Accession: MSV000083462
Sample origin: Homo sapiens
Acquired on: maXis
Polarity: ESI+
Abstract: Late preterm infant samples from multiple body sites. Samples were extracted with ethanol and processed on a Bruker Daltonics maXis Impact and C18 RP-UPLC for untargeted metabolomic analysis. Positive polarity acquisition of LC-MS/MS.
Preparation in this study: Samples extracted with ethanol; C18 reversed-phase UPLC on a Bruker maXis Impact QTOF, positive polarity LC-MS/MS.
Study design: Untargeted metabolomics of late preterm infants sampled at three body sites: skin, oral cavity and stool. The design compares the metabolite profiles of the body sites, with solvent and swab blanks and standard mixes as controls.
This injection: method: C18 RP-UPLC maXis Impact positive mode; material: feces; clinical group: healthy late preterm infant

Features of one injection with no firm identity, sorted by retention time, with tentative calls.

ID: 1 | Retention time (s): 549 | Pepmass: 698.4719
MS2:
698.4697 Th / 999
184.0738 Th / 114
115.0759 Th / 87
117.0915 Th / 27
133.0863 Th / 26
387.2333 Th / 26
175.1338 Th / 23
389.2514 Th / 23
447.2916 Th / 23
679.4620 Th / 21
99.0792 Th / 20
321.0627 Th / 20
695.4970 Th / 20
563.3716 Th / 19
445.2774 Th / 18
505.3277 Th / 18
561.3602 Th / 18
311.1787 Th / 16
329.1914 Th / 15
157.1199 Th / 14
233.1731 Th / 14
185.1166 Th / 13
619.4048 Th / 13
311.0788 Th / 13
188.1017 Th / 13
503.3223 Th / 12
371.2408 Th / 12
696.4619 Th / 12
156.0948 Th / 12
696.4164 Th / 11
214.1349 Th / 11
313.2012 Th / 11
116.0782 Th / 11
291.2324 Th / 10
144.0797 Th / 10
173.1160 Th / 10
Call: A weak lead: PC 30:4, C38H68NO8P, [M+H]+. This scan alone may not settle the call.
Annotated peaks: 563.3716: C29H56O8P+; 561.3602: C29H54O8P+; 505.3277: C26H50O7P+; 387.2333: C20H36O5P+; 313.2012: C17H29O5+; 291.2324: C19H31O2+; 233.1731: C12H25O4+; 185.1166: C10H17O3+; 184.0738: C5H15NO4P+; 175.1338: C9H19O3+; 173.1160: C9H17O3+; 144.0797: C10H10N+; 117.0915: C6H13O2+; 115.0759: C6H11O2+; 99.0792: C6H11O+

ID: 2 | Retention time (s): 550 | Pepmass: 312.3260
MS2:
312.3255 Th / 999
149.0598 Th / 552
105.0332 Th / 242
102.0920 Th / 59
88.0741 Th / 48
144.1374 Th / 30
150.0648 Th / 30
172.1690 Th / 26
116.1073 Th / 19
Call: Likely formula C20H41NO ([M+H]+, ion C20H42NO+).

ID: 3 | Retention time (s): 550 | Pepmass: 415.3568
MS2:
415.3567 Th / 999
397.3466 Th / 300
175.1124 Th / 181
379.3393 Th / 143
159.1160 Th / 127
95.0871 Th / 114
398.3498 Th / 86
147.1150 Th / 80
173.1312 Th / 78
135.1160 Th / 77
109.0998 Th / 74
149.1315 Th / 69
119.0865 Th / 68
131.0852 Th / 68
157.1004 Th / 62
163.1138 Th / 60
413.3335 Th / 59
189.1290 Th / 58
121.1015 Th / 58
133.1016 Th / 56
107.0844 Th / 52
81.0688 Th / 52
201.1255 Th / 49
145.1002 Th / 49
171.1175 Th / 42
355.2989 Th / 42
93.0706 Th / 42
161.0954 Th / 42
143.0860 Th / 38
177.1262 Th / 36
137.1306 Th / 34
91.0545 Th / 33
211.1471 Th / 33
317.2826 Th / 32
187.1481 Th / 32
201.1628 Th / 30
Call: Likely formula C28H46O2 ([M+H]+, ion C28H47O2+).
Chance of each structure for C28H46O2 [M+H]+: CC(C)C(C)CCC(C)C1CCC2C3C(C=O)=C4CC(O)CCC4(C)C3CCC12C (17%); 7-Ketocampesterol, CC(C)C(C)CCC(C)C1CCC2C3C(=O)C=C4CC(O)CCC4(C)C3CCC12C (12%); CCC(CCCC1CCC2C3C(=O)C=C4CC(O)CCC4(C)C3CCC12C)C(C)C (3%); other (68%)
Annotated peaks: 415.3567: C28H47O2+ precursor; 397.3466: C28H45O+ loss of H2O; 379.3393: C28H43+ loss of 2 H2O; 355.2989: C25H39O+ loss of C3H8O; 317.2826: C22H37O+ loss of C6H10O; 211.1471: C16H19+; 201.1628: C15H21+; 189.1290: C13H17O+; 187.1481: C14H19+; 177.1262: C12H17O+; 175.1124: C12H15O+; 173.1312: C13H17+; 171.1175: C13H15+; 163.1138: C11H15O+; 161.0954: C11H13O+; 159.1160: C12H15+; 157.1004: C12H13+; 149.1315: C11H17+; 145.1002: C11H13+; 143.0860: C11H11+; 135.1160: C10H15+; 133.1016: C10H13+; 131.0852: C10H11+; 121.1015: C9H13+; 119.0865: C9H11+; 109.0998: C8H13+; 107.0844: C8H11+; 95.0871: C7H11+; 93.0706: C7H9+; 91.0545: C7H7+; 81.0688: C6H9+

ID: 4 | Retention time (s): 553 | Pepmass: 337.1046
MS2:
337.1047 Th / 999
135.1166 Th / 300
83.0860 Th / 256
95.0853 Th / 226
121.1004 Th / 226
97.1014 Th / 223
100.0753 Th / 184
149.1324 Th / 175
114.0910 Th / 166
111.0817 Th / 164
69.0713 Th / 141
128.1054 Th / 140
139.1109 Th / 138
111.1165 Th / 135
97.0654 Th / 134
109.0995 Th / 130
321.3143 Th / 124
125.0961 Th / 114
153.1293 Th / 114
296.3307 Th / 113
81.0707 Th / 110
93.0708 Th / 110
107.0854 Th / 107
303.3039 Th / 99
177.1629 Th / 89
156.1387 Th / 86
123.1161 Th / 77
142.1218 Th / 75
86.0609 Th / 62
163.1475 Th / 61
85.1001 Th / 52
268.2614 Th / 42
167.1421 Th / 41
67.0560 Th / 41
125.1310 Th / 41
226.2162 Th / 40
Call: Best ion formula, uncertain: C18H18NaO5+. This scan alone may not settle the call.

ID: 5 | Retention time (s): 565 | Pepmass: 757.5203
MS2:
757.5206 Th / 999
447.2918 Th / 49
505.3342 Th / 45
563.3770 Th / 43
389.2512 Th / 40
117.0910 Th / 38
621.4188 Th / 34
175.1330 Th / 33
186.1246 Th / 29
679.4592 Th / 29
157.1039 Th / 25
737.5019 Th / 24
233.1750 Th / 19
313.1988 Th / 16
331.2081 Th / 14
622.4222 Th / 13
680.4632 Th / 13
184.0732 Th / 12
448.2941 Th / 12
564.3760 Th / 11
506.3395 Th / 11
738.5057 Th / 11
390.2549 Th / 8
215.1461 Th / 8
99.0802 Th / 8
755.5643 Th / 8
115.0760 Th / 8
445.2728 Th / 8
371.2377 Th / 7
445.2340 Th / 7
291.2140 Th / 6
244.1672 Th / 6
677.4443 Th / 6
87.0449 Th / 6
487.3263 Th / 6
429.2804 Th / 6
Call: Best ion formula, uncertain: C43H75NaO7P+. This ion alone may not settle the call.
Annotated peaks: 757.5206: C43H75NaO7P+ precursor; 291.2140: C22H27+; 233.1750: C12H25O4+; 215.1461: C15H19O+; 175.1330: C9H19O3+; 117.0910: C6H13O2+; 115.0760: C6H11O2+; 99.0802: C6H11O+; 87.0449: C4H7O2+

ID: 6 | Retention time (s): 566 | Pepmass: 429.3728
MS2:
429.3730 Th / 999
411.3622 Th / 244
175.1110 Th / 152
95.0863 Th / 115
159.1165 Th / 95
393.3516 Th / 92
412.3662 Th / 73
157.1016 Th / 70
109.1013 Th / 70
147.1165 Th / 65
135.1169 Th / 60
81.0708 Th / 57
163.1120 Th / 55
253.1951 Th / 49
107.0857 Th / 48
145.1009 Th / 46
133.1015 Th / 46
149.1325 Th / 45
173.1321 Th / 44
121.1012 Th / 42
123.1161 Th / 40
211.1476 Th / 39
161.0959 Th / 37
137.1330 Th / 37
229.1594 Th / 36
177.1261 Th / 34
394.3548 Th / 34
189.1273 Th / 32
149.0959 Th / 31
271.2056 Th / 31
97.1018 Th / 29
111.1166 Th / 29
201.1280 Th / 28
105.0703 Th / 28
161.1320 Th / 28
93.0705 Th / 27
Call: Likely formula C29H48O2 ([M+H]+, ion C29H49O2+).
Chance of each structure for C29H48O2 [M+H]+: CCC(CCC(C)C1CCC2C3C(=O)C=C4CC(O)CCC4(C)C3CCC12C)C(C)C (29%); CCC(CCC(C)C1CCC2C3C(C=O)=C4CC(O)CCC4(C)C3CCC12C)C(C)C (10%); Stigmastane-3,6-dione, CCC(CCC(C)C1CCC2C3CC(=O)C4CC(=O)CCC4(C)C3CCC12C)C(C)C (5%); CCC(CCC(C)C1CCC2C3C(=O)C(=O)C4CCCCC4(C)C3CCC12C)C(C)C (4%); CCC(CCC(C)C1CCC2C3C(=O)C=C4CCC(O)CC4(C)C3CCC12C)C(C)C (3%); other (49%)
Annotated peaks: 429.3730: C29H49O2+ precursor; 411.3622: C29H47O+ loss of H2O; 393.3516: C29H45+ loss of 2 H2O; 271.2056: C19H27O+; 229.1594: C16H21O+; 211.1476: C16H19+; 201.1280: C14H17O+; 189.1273: C13H17O+; 177.1261: C12H17O+; 175.1110: C12H15O+; 173.1321: C13H17+; 163.1120: C11H15O+; 161.1320: C12H17+; 161.0959: C11H13O+; 159.1165: C12H15+; 157.1016: C12H13+; 149.1325: C11H17+; 149.0959: C10H13O+; 147.1165: C11H15+; 145.1009: C11H13+; 137.1330: C10H17+; 135.1169: C10H15+; 133.1015: C10H13+; 123.1161: C9H15+; 121.1012: C9H13+; 111.1166: C8H15+; 109.1013: C8H13+; 107.0857: C8H11+; 105.0703: C8H9+; 97.1018: C7H13+; 95.0863: C7H11+; 93.0705: C7H9+; 81.0708: C6H9+

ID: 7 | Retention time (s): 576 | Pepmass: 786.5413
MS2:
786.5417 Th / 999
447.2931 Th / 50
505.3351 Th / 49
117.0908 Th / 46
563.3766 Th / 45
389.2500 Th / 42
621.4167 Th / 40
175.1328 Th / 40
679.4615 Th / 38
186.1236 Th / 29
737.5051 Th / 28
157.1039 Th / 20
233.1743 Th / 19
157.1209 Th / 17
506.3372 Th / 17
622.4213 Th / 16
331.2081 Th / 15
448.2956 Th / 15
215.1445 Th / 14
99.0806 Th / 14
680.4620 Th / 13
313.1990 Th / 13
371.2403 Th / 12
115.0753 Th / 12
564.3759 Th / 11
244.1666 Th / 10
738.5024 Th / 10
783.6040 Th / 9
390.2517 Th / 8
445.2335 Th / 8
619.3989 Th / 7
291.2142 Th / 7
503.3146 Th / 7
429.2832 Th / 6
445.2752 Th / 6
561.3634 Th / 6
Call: Probably PC O-36:6, C44H78NO7P, as [M+Na]+. This ion alone may not settle the call.
Annotated peaks: 786.5417: C44H78NNaO7P+ precursor; 564.3759: C30H56NNaO5P+; 291.2142: C22H27+; 244.1666: C14H23NNaO+; 233.1743: C12H25O4+; 215.1445: C15H19O+; 175.1328: C9H19O3+; 117.0908: C6H13O2+; 115.0753: C6H11O2+; 99.0806: C6H11O+

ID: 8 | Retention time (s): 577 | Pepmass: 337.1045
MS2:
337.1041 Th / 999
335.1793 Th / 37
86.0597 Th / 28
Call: Best ion formula, uncertain: C18H18NaO5+. This scan alone may not settle the call.

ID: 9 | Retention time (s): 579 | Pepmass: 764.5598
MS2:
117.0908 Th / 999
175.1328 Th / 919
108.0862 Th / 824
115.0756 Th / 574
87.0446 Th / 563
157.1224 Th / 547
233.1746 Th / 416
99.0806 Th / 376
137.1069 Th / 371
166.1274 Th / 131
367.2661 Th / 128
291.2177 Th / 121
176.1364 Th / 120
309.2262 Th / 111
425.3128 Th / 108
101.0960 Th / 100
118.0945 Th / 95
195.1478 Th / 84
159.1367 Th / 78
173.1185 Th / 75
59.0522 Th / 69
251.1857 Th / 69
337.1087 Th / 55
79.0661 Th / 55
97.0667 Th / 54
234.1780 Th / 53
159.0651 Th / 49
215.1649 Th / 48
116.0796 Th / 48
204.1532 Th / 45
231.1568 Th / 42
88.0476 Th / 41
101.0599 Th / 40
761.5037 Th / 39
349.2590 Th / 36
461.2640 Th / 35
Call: Best ion formula, uncertain: C44H79NO7P+. This scan alone may not settle the call.
Annotated peaks: 233.1746: C12H25O4+; 215.1649: C12H23O3+; 175.1328: C9H19O3+; 173.1185: C9H17O3+; 159.1367: C9H19O2+; 159.0651: C7H11O4+; 157.1224: C9H17O2+; 117.0908: C6H13O2+; 115.0756: C6H11O2+; 101.0960: C6H13O+; 101.0599: C5H9O2+; 99.0806: C6H11O+; 97.0667: C6H9O+; 87.0446: C4H7O2+

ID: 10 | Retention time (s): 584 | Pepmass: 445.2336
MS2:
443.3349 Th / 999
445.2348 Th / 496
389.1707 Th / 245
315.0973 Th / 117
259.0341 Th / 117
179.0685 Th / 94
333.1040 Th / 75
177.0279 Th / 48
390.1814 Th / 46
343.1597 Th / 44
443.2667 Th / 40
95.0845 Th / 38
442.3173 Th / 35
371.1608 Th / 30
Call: Best ion formula, uncertain: C20H39NaO7P+.

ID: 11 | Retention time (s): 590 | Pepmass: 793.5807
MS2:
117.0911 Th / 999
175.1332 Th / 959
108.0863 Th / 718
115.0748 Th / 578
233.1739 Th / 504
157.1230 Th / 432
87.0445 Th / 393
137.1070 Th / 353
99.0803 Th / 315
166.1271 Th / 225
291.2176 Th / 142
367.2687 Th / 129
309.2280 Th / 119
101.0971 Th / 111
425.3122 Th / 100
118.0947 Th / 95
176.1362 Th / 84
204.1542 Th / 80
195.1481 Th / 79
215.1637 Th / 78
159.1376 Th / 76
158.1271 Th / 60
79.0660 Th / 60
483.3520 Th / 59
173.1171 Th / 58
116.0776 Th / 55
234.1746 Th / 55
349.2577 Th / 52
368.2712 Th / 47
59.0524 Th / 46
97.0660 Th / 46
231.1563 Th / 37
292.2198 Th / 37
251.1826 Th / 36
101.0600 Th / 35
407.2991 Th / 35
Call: Best ion formula, uncertain: C46H82O8P+. This ion alone may not settle the call.
Annotated peaks: 291.2176: C15H31O5+; 233.1739: C12H25O4+; 215.1637: C12H23O3+; 175.1332: C9H19O3+; 173.1171: C9H17O3+; 159.1376: C9H19O2+; 157.1230: C9H17O2+; 117.0911: C6H13O2+; 115.0748: C6H11O2+; 101.0971: C6H13O+; 99.0803: C6H11O+; 97.0660: C6H9O+; 87.0445: C4H7O2+

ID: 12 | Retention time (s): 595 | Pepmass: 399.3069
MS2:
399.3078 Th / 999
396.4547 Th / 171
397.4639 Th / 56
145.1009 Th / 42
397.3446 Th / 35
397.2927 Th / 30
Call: Best ion formula, uncertain: C28H40Na+. This ion alone may not settle the call.

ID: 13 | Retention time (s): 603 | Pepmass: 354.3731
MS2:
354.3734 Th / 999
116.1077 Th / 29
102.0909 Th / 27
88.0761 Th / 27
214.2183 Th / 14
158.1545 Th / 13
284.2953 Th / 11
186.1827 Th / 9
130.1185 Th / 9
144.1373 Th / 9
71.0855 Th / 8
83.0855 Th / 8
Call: Tentatively N-undecyldodecanamide, CCCCCCCCCCCNC(=O)CCCCCCCCCCC or a related isomer (C23H47NO, [M+H]+).
Annotated peaks: 354.3734: C23H48NO+ precursor; 284.2953: C18H38NO+ loss of C5H10; 214.2183: C13H28NO+; 158.1545: C9H20NO+; 144.1373: C8H18NO+; 116.1077: C6H14NO+; 102.0909: C5H12NO+; 88.0761: C4H10NO+; 83.0855: C6H11+; 71.0855: C5H11+

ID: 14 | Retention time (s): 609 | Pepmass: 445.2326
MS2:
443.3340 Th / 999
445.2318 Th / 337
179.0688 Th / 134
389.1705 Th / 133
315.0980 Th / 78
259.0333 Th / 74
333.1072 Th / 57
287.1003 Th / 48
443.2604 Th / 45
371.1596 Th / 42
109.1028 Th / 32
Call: Best ion formula, uncertain: C20H39NaO7P+. Much of the strong signal is not assigned to this ion.

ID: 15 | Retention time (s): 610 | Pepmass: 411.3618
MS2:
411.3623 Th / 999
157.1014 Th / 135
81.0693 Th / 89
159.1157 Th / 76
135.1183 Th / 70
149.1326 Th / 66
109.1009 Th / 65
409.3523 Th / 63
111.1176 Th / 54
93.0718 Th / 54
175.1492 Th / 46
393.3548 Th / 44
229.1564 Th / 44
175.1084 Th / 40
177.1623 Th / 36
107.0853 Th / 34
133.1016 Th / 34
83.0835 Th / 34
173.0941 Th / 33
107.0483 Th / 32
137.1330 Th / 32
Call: Best ion formula, uncertain: C29H47O+.
Chance of each structure for C29H46O [M+H]+: CCC(=CCC(C)C)C(C)C1CCC2C3CC(=O)C4CC=CCC4(C)C3CCC12C (10%); CC=C(CCC(C)C1CCC2C3CC(=O)C4CC=CCC4(C)C3CCC12C)C(C)C (9%); C=C(CCC(C)C1CCC2C3CC=C4C(=C)C(O)CCC4(C)C3CCC12C)C(C)C (7%); other (74%)
Annotated peaks: 411.3623: C29H47O+ precursor; 393.3548: C29H45+ loss of H2O; 175.1492: C13H19+; 159.1157: C12H15+; 157.1014: C12H13+; 149.1326: C11H17+; 137.1330: C10H17+; 135.1183: C10H15+; 133.1016: C10H13+; 111.1176: C8H15+; 109.1009: C8H13+; 107.0853: C8H11+; 107.0483: C7H7O+; 93.0718: C7H9+; 81.0693: C6H9+

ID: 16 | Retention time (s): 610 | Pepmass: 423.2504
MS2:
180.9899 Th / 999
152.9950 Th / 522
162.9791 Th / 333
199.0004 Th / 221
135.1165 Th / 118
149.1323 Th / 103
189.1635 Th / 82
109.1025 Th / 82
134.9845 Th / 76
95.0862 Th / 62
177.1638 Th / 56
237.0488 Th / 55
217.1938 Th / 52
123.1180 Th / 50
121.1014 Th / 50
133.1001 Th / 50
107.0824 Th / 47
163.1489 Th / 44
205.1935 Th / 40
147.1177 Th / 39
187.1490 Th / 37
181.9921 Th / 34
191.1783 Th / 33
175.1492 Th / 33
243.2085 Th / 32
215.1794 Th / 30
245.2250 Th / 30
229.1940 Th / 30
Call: Tentatively dibutyl 2-dibutoxyphosphorylbutanedioate, CCCCOC(=O)CC(C(=O)OCCCC)P(=O)(OCCCC)OCCCC or a related isomer (C20H39O7P, [M+H]+).
Chance of each structure for C20H39O7P [M+H]+: dibutyl 2-dibutoxyphosphorylbutanedioate, CCCCOC(=O)CC(C(=O)OCCCC)P(=O)(OCCCC)OCCCC (36%); (1,4-dioctoxy-1,4-dioxobutan-2-yl)phosphonic acid, CCCCCCCCOC(=O)CC(C(=O)OCCCCCCCC)P(=O)(O)O (13%); other (51%)
Annotated peaks: 217.1938: C16H25+; 205.1935: C15H25+; 199.0004: C4H8O7P+; 189.1635: C14H21+; 180.9899: C4H6O6P+; 177.1638: C13H21+; 163.1489: C12H19+; 162.9791: C4H4O5P+; 152.9950: C3H6O5P+; 149.1323: C11H17+; 135.1165: C10H15+; 134.9845: C3H4O4P+; 133.1001: C10H13+; 123.1180: C9H15+; 121.1014: C9H13+; 109.1025: C8H13+; 95.0862: C7H11+
